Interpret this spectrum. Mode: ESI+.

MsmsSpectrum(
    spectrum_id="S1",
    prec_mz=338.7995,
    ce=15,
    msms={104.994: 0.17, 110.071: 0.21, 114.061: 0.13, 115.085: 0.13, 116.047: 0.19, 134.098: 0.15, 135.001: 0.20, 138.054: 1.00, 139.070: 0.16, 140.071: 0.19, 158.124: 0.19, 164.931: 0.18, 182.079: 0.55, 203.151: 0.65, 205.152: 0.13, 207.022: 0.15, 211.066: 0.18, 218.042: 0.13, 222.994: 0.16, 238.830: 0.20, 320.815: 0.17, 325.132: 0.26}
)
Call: Small ions: 134.098 C9H12N+. Observed at 42 s.

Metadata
Instrument: Waters SYNAPT G2-S
